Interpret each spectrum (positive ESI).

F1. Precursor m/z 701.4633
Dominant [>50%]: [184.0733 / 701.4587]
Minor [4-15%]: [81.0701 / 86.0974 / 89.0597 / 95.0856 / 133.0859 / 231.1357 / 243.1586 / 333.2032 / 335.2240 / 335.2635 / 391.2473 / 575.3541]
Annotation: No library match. Formula: undetermined. Low-mass fragments fit 95.0856 C7H11+, 89.0597 C4H9O2+, 86.0974 C5H12N+, 81.0701 C6H9+. Retention 5.5 min.

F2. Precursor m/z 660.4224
Dominant [>50%]: [81.0700 [C6H9+] / 519.4039 [C30H56NaO5+ (loss of C2H8NO4P)]]
Major [15-50%]: [95.0855 [C7H11+] / 147.1168 [C11H15+] / 208.1697 [C13H22NO+] / 520.4072]
Minor [4-15%]: [85.0649 [C5H9O+] / 93.0699 [C7H9+] / 109.1012 [C8H13+] / 119.0856 [C9H11+] / 121.1012 / 123.1168 [C9H15+] / 306.2785 / 521.4149 [C30H58NaO5+ (loss of C2H6NO4P)]]
Annotation: Tentatively the lipid PE 27:0;O (C32H64NO9P, [M+Na]+). This ion alone may not settle the call. Retention 5.5 min.

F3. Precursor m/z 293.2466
Dominant [>50%]: [81.0700 [C6H9+] / 95.0855 [C7H11+ (loss of C12H22O2)]]
Major [15-50%]: [93.0699 [C7H9+] / 107.0855 [C8H11+ (loss of C11H22O2)] / 109.1012 [C8H13+ (loss of C11H20O2)] / 121.1012 / 123.1167 [C9H15+ (loss of C10H18O2)] / 133.1011 / 135.1185 / 275.2002]
Minor [4-15%]: [79.0543 [C6H7+] / 119.0856 [C9H11+ (loss of C10H22O2)] / 131.0855 [C10H11+ (loss of C9H22O2)] / 147.1167 [C11H15+ (loss of C8H18O2)]]
Annotation: Tentatively the lipid FA 18:3 methyl ester (C19H32O2, [M+H]+). Retention 5.5 min.

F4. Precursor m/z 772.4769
Dominant [>50%]: [184.0732 [C5H15NO4P+] / 335.2575 [C21H35O3+]]
Major [15-50%]: [81.0700 [C6H9+] / 93.0700 [C7H9+] / 95.0855 [C7H11+] / 107.0856 [C8H11+] / 109.1011 [C8H13+] / 119.0856 [C9H11+] / 121.1012 / 133.1010 / 137.0595 [C8H9O2+] / 277.1790 [C17H25O3+] / 306.2790 [C20H36NO+] / 613.4464]
Annotation: Ion formula probably C40H71NO11P+. Retention 5.5 min.

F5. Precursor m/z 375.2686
Dominant [>50%]: [81.0700 [C6H9+] / 93.0699 [C7H9+] / 95.0855 [C7H11+] / 105.0698 [C8H9+] / 107.0855 [C8H11+] / 119.0855 [C9H11+] / 121.1011 / 131.0855 [C10H11+] / 133.1011 / 145.1012 [C11H13+] / 157.1012 [C12H13+]]
Major [15-50%]: [95.0491 [C6H7O+] / 109.1011 [C8H13+] / 159.1169 [C12H15+]]
Annotation: Ion formula probably C27H35O+. Retention 5.5 min.
Possible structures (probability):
0.13 3-hydroxy-10'-apo-alpha-carotenal, CC(C=CC=O)=CC=CC=C(C)C=CC=C(C)C=CC1C(C)=CC(O)CC1(C)C as [M+H-H2O]+
0.09 CC(C=CC=O)=CC=CC=C(C)C=CC=C(C)C=CC1C(C)=CC=CC1(C)C as [M+H]+ (in silico)
0.78 none of these

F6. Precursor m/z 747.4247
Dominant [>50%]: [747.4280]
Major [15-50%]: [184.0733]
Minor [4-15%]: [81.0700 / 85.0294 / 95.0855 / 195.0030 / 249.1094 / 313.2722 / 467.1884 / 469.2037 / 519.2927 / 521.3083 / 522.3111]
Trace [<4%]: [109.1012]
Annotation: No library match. Formula: undetermined. Low-mass fragments fit 109.1012 C8H13+, 95.0855 C7H11+, 85.0294 C4H5O2+, 81.0700 C6H9+. Retention 5.5 min.

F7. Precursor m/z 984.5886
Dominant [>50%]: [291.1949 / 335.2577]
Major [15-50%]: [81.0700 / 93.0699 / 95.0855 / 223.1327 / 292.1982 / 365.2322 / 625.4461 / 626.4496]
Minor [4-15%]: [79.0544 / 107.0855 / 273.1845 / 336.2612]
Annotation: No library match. Formula: undetermined. Low-mass fragments fit 107.0855 C8H11+, 95.0855 C7H11+, 93.0699 C7H9+, 81.0700 C6H9+, 79.0544 C6H7+. Retention 5.5 min.

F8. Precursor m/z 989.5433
Dominant [>50%]: [989.5434 [C51H82NaO17+ (precursor)]]
Major [15-50%]: [405.1369 / 681.3451 / 711.3192]
Minor [4-15%]: [81.0700 [C6H9+] / 85.0285 [C4H5O2+] / 91.0390 [C3H7O3+] / 97.0285 [C5H5O2+] / 243.0834 [C9H16NaO6+] / 347.0952 / 519.2922 / 549.2655 [C27H42NaO10+] / 682.3497 / 712.3223]
Annotation: Ion formula probably C51H82NaO17+. Retention 5.5 min.

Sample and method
Organism or sample type: Zea mays with Bacillus subtilis
Acquired on: Q-Exactive
Preparation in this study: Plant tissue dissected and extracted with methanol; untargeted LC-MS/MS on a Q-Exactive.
Treatment: Bacillus subtilis inoculation
Material: corn plant tissue
Extract: methanol
Study: Corn-Bacillus Interaction V
